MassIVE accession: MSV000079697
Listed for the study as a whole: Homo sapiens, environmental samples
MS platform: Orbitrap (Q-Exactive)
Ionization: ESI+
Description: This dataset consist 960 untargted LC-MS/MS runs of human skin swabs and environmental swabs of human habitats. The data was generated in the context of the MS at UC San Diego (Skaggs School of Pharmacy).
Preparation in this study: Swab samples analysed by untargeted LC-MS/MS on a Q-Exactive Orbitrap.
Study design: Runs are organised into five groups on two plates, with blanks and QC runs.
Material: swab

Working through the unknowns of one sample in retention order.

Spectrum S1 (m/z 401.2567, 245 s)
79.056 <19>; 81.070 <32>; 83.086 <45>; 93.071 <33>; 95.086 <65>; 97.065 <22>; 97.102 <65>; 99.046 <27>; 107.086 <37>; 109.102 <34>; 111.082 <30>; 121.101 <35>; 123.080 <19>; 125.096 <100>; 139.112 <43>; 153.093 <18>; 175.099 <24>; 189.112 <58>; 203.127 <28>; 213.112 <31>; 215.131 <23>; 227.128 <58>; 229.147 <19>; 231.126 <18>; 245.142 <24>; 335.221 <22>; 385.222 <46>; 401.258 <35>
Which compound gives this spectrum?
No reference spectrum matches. No confident formula. Small ions: 121.101 C9H13+, 109.102 C8H13+, 107.086 C8H11+, 97.102 C7H13+, 97.065 C6H9O+, 95.086 C7H11+, 83.086 C6H11+, 81.070 C6H9+.

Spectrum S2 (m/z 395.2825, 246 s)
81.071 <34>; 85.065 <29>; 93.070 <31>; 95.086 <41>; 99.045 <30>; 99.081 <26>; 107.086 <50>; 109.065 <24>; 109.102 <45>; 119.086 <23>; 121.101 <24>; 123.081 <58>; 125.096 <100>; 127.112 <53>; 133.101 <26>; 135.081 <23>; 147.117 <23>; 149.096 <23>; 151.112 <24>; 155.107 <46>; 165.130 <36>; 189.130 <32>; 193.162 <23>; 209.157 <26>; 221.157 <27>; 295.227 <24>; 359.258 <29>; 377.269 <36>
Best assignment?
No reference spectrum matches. Formula candidates: C20H43O5S+ (score 0.18, explains 82%); C22H40N2O2P+ (score 0.11, explains 69%). Small ions: 151.112 C10H15O+, 149.096 C10H13O+, 147.117 C11H15+, 135.081 C9H11O+, 133.101 C10H13+, 127.112 C8H15O+, 121.101 C9H13+, 119.086 C9H11+, 109.102 C8H13+, 109.065 C7H9O+, 107.086 C8H11+, 99.081 C6H11O+, 99.045 C5H7O2+, 95.086 C7H11+, 93.070 C7H9+, 85.065 C5H9O+, 81.071 C6H9+.

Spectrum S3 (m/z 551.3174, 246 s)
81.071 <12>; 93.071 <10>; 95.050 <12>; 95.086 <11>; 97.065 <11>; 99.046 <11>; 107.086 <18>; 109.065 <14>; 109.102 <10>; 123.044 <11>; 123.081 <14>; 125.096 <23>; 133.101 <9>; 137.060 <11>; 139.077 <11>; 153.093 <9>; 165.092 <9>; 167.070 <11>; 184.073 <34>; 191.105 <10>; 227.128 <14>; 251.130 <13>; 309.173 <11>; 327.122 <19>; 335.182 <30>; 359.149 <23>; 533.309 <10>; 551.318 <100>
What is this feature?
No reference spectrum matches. No confident formula. Losses from the precursor: H2O to 533.309. Small ions: 133.101 C10H13+, 109.102 C8H13+, 109.065 C7H9O+, 107.086 C8H11+, 97.065 C6H9O+, 95.086 C7H11+, 95.050 C6H7O+, 81.071 C6H9+.

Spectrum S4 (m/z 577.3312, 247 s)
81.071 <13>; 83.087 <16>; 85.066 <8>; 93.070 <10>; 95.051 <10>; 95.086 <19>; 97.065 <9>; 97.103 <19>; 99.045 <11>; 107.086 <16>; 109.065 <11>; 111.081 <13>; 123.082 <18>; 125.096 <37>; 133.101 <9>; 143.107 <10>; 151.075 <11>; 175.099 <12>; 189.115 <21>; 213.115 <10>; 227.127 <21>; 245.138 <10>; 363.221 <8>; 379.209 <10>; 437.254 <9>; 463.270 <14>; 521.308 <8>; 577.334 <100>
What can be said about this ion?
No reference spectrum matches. No confident formula. Small ions: 143.107 C8H15O2+, 133.101 C10H13+, 111.081 C7H11O+, 109.065 C7H9O+, 107.086 C8H11+, 99.045 C5H7O2+, 97.065 C6H9O+, 95.086 C7H11+, 93.070 C7H9+.

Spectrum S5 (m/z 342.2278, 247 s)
76.040 <33> "C2H6NO2+"; 81.071 <31> "C6H9+"; 83.086 <27> "C6H11+"; 93.070 <30> "C7H9+"; 95.086 <71> "C7H11+"; 97.102 <37> "C7H13+"; 107.086 <31> "C8H11+"; 109.102 <25> "C8H13+"; 121.101 <22> "C9H13+"; 123.081 <27>; 125.096 <60>; 133.101 <19> "C10H13+"; 143.011 <16>; 153.091 <18> "C9H13O2+"; 163.076 <18> "C10H11O2+"; 171.102 <18> "C9H15O3+"; 175.148 <23> "C13H19+"; 182.118 <34> "C10H16NO2+"; 189.112 <100> "C9H17O4+"; 193.159 <26> "C13H21O+"; 200.128 <23> "C10H18NO3+"; 228.123 <28> "C11H18NO4+"; 243.099 <19>; 249.185 <54> "C16H25O2+"; 250.186 <16>; 267.200 <20>; 268.196 <28>; 324.217 <18> "C18H30NO4+"
Which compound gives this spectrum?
A weak lead: FA 16:2;O2 amide of glycine, C18H31NO5, [M+H]+.

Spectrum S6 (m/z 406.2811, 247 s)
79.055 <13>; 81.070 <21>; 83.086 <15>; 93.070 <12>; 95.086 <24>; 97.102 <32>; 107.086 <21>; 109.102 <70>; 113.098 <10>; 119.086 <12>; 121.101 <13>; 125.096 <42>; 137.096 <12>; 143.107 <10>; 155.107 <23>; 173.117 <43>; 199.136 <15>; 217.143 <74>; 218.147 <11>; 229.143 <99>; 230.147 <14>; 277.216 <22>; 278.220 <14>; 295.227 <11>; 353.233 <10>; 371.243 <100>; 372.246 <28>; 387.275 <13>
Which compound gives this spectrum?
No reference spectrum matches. Formula candidates: C20H40NO7+ (score 0.26, explains 85%). Small ions: 173.117 C9H17O3+, 143.107 C8H15O2+, 137.096 C9H13O+, 121.101 C9H13+, 119.086 C9H11+, 109.102 C8H13+, 107.086 C8H11+, 97.102 C7H13+, 95.086 C7H11+, 93.070 C7H9+, 83.086 C6H11+, 81.070 C6H9+, 79.055 C6H7+.

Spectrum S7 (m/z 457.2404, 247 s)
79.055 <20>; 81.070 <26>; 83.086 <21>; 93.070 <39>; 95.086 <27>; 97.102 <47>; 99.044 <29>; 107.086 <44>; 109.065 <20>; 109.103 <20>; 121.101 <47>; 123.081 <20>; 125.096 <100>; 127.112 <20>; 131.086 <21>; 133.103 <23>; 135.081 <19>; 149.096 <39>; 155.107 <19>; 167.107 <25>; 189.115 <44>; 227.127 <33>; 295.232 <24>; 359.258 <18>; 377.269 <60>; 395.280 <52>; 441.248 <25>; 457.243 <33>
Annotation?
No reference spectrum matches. No confident formula. Small ions: 149.096 C10H13O+, 135.081 C9H11O+, 131.086 C10H11+, 127.112 C8H15O+, 121.101 C9H13+, 109.065 C7H9O+, 107.086 C8H11+, 99.044 C5H7O2+, 97.102 C7H13+, 95.086 C7H11+, 93.070 C7H9+, 83.086 C6H11+, 81.070 C6H9+, 79.055 C6H7+.

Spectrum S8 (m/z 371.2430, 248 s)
79.055 <21> "C6H7+"; 81.070 <23> "C6H9+"; 83.086 <22> "C6H11+"; 91.055 <8> "C7H7+"; 93.070 <9> "C7H9+"; 95.086 <16> "C7H11+"; 97.102 <45> "C7H13+"; 99.044 <6> "C5H7O2+"; 107.086 <25> "C8H11+"; 109.065 <6> "C7H9O+"; 109.101 <100> "C8H13+"; 110.105 <11>; 111.081 <8> "C7H11O+"; 119.086 <12> "C9H11+"; 121.101 <6> "C9H13+"; 123.081 <6>; 125.096 <45>; 137.096 <10> "C9H13O+"; 143.107 <9> "C8H15O2+"; 155.107 <16> "C9H15O2+"; 173.117 <34> "C9H17O3+"; 199.133 <21> "C11H19O3+"; 229.143 <24> "C12H21O4+"; 291.196 <6> "C18H27O3+"; 312.098 <8>; 343.081 <11>; 353.232 <8> "C20H33O5+"; 371.242 <69> "C20H35O6+ precursor"
Which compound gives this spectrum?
Tentative composition C20H35O6+. A better scan would help confirm this.

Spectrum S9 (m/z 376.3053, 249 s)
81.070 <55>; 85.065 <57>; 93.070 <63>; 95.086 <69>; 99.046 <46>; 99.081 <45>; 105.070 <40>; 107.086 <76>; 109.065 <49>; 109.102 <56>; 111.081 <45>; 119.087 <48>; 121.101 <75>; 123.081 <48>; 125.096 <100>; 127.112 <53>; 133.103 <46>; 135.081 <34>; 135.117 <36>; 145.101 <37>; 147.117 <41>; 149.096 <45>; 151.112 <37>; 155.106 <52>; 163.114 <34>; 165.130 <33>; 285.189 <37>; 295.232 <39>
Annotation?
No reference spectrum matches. Formula candidates: C20H42NO5+ (score 0.71, explains 86%). The first would be C20H38O5 as [M+NH4]+. Under C20H42NO5+: main product ions: 155.106 C9H15O2+, 151.112 C10H15O+, 149.096 C10H13O+, 147.117 C11H15+, 145.101 C11H13+, 135.117 C10H15+, 135.081 C9H11O+, 127.112 C8H15O+, 121.101 C9H13+, 111.081 C7H11O+, 109.102 C8H13+, 109.065 C7H9O+, 107.086 C8H11+, 105.070 C8H9+, 99.081 C6H11O+, 95.086 C7H11+, 93.070 C7H9+, 85.065 C5H9O+, 81.070 C6H9+.

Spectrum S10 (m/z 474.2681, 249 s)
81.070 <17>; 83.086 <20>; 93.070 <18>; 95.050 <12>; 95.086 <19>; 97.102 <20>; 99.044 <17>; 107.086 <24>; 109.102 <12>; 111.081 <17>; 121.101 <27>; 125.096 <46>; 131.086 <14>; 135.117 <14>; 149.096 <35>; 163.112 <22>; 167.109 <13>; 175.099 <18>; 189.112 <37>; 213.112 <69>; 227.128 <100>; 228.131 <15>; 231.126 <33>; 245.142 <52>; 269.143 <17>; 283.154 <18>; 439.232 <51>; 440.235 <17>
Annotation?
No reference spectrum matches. Formula candidates: C23H40NO9+ (score 0.26, explains 93%). Losses from the precursor: H2O + NH3 to 439.232. Small ions: 135.117 C10H15+, 131.086 C10H11+, 121.101 C9H13+, 111.081 C7H11O+, 109.102 C8H13+, 107.086 C8H11+, 99.044 C5H7O2+, 97.102 C7H13+, 95.086 C7H11+, 95.050 C6H7O+, 93.070 C7H9+, 83.086 C6H11+, 81.070 C6H9+.

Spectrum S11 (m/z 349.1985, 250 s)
81.070 <3> "C6H9+"; 85.102 <3> "C6H13+"; 93.070 <3> "C7H9+"; 95.050 <2> "C6H7O+"; 95.086 <3> "C7H11+"; 97.102 <2> "C7H13+"; 99.044 <2> "C5H7O2+"; 99.082 <2>; 105.070 <1> "C8H9+"; 107.086 <3> "C8H11+"; 109.101 <2> "C8H13+"; 113.096 <5> "C7H13O+"; 119.086 <1> "C9H11+"; 121.101 <3> "C9H13+"; 123.081 <1>; 125.096 <2>; 139.112 <2> "C9H15O+"; 147.117 <2> "C11H15+"; 149.096 <2> "C10H13O+"; 165.127 <2> "C11H17O+"; 185.117 <3> "C10H17O3+"; 189.114 <2>; 211.132 <2> "C12H19O3+"; 277.216 <5>; 278.219 <2>; 295.226 <11>; 296.230 <5>; 349.198 <100> "C18H30NaO5+ precursor"
Which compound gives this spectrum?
C18H30NaO5+; most likely C18H30O5 as [M+Na]+. No structure assigned. Another ion of the same compound would help confirm this.

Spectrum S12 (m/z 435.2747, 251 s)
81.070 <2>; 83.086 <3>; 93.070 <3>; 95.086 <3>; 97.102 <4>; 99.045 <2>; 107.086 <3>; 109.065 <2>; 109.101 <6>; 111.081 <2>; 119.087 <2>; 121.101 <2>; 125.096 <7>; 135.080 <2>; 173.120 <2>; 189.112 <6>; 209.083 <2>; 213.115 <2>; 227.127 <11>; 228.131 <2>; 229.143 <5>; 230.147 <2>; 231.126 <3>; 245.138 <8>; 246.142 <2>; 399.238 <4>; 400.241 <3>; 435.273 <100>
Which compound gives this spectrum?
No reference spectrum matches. No confident formula. Small ions: 121.101 C9H13+, 111.081 C7H11O+, 109.101 C8H13+, 109.065 C7H9O+, 107.086 C8H11+, 97.102 C7H13+, 95.086 C7H11+, 93.070 C7H9+, 83.086 C6H11+, 81.070 C6H9+.

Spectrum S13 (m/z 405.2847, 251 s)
81.070 <17> "C6H9+"; 85.102 <12> "C6H13+"; 93.070 <12> "C7H9+"; 95.050 <8> "C6H7O+"; 95.086 <23> "C7H11+"; 97.102 <9> "C7H13+"; 107.086 <11> "C8H11+"; 109.101 <14> "C8H13+"; 113.096 <23> "C7H13O+"; 121.101 <18> "C9H13+"; 125.096 <11>; 139.112 <16> "C9H15O+"; 147.117 <12> "C11H15+"; 151.112 <9> "C10H15O+"; 155.107 <8> "C9H15O2+"; 165.127 <24> "C11H17O+"; 183.138 <9> "C11H19O2+"; 217.147 <8>; 229.143 <11> "C12H21O4+"; 241.143 <9>; 259.154 <10> "C13H23O5+"; 277.216 <100> "C18H29O2+"; 278.219 <23>; 295.226 <24> "C18H31O3+"; 351.252 <14> "C21H35O4+"; 369.263 <24> "C21H37O5+"; 371.242 <12> "C20H35O6+"; 387.274 <14> "C21H39O6+"
Which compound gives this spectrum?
A weak lead: MG 18:1;O3, C21H40O7, [M+H]+.

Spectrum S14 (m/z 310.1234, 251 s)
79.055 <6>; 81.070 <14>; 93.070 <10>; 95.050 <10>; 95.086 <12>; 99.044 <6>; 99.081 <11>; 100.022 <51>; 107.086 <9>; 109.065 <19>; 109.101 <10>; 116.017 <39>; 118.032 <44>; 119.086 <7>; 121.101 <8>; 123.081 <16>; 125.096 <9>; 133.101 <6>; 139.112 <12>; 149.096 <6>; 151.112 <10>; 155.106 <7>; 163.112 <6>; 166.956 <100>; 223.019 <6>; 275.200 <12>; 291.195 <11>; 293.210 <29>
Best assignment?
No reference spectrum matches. No confident formula. Small ions: 133.101 C10H13+, 121.101 C9H13+, 119.086 C9H11+, 109.101 C8H13+, 109.065 C7H9O+, 107.086 C8H11+, 99.081 C6H11O+, 99.044 C5H7O2+, 95.086 C7H11+, 95.050 C6H7O+, 93.070 C7H9+, 81.070 C6H9+, 79.055 C6H7+.

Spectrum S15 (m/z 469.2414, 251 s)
79.055 <11> "C6H7+"; 81.070 <15> "C6H9+"; 83.086 <19> "C6H11+"; 91.055 <13> "C7H7+"; 93.070 <15> "C7H9+"; 95.086 <8> "C7H11+"; 97.102 <61> "C7H13+"; 105.070 <10> "C8H9+"; 107.086 <26> "C8H11+"; 109.029 <7> "C6H5O2+"; 109.101 <9> "C8H13+"; 111.081 <11> "C7H11O+"; 119.086 <10> "C9H11+"; 121.065 <8> "C8H9O+"; 125.096 <72>; 133.101 <37> "C10H13+"; 135.080 <10> "C9H11O+"; 151.112 <14> "C10H15O+"; 153.091 <9> "C9H13O2+"; 161.096 <24> "C11H13O+"; 171.104 <10>; 179.107 <14> "C11H15O2+"; 189.094 <15>; 189.115 <49>; 225.111 <19> "C12H17O4+"; 227.127 <35> "C12H19O4+"; 281.137 <8>; 469.241 <100> "C22H38NaO9+ precursor"
Best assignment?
C22H38NaO9+; most likely C22H38O9 as [M+Na]+. No structure assigned. A better scan would help confirm this.

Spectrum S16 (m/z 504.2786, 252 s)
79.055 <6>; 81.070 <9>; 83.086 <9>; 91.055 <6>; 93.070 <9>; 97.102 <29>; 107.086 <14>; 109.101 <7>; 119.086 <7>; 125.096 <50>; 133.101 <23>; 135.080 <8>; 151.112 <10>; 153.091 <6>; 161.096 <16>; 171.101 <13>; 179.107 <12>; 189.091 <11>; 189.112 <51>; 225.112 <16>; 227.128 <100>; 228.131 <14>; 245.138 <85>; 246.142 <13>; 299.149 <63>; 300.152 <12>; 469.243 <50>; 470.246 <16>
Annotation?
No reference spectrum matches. Formula candidates: C24H42NO10+ (score 0.27, explains 89%). Losses from the precursor: H2O + NH3 to 469.243. Small ions: 135.080 C9H11O+, 133.101 C10H13+, 119.086 C9H11+, 109.101 C8H13+, 107.086 C8H11+, 97.102 C7H13+, 93.070 C7H9+, 91.055 C7H7+, 83.086 C6H11+, 81.070 C6H9+, 79.055 C6H7+.

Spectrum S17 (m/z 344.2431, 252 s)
79.055 <19> "C6H7+"; 81.034 <15> "C5H5O+"; 81.070 <41> "C6H9+"; 91.055 <11> "C7H7+"; 93.070 <20> "C7H9+"; 95.050 <15> "C6H7O+"; 95.086 <17> "C7H11+"; 97.065 <14> "C6H9O+"; 97.102 <8> "C7H13+"; 99.081 <20> "C6H11O+"; 105.070 <11> "C8H9+"; 107.086 <18> "C8H11+"; 109.065 <23> "C7H9O+"; 119.086 <10> "C9H11+"; 121.101 <21> "C9H13+"; 123.081 <25>; 125.096 <9>; 127.075 <10> "C7H11O2+"; 131.085 <11> "C10H11+"; 133.101 <8> "C10H13+"; 139.112 <9> "C9H15O+"; 145.101 <8> "C11H13+"; 149.096 <10> "C10H13O+"; 159.117 <8> "C12H15+"; 221.153 <9>; 226.216 <100> "C14H28NO+"; 227.220 <10>; 291.195 <9> "C18H27O3+"
Identity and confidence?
Tentative composition C18H34NO5+.

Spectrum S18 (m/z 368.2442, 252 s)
79.055 <16> "C6H7+"; 81.070 <34> "C6H9+"; 91.056 <10>; 93.070 <21> "C7H9+"; 95.050 <20> "C6H7O+"; 95.086 <30> "C7H11+"; 97.065 <12> "C6H9O+"; 99.081 <12> "C6H11O+"; 105.070 <10> "C8H9+"; 107.086 <22> "C8H11+"; 109.065 <30> "C7H9O+"; 109.101 <17> "C8H13+"; 119.087 <13>; 121.101 <18> "C9H13+"; 123.081 <41>; 125.096 <13>; 127.075 <9> "C7H11O2+"; 131.086 <9> "C10H11+"; 133.103 <11>; 145.101 <9> "C11H13+"; 149.096 <11> "C10H13O+"; 165.127 <15> "C11H17O+"; 221.153 <16> "C14H21O2+"; 273.189 <11>; 277.216 <44> "C18H29O2+"; 291.200 <20>; 308.221 <10> "C18H30NO3+"; 368.243 <100> "C20H34NO5+ precursor"
What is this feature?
Tentative composition C20H34NO5+.

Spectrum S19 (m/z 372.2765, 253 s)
79.056 <24>; 81.070 <55> "C6H9+"; 93.070 <37> "C7H9+"; 95.050 <34> "C6H7O+"; 95.086 <47> "C7H11+"; 97.103 <34>; 99.044 <22> "C5H7O2+"; 99.081 <29> "C6H11O+"; 107.086 <49> "C8H11+"; 109.065 <51> "C7H9O+"; 109.101 <61> "C8H13+"; 111.081 <26> "C7H11O+"; 119.087 <25>; 121.103 <30>; 123.080 <54>; 125.096 <47>; 127.076 <22> "C7H11O2+"; 135.080 <24> "C9H11O+"; 147.119 <21>; 149.096 <23> "C10H13O+"; 153.091 <21> "C9H13O2+"; 159.119 <22>; 183.104 <32> "C13H13N+•"; 265.179 <22>; 273.185 <27> "C18H25O2+"; 291.195 <100> "C18H27O3+"; 311.185 <32>; 319.226 <32> "C20H31O3+"
Identity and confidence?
Tentative composition C20H38NO5+. A better scan would help confirm this.
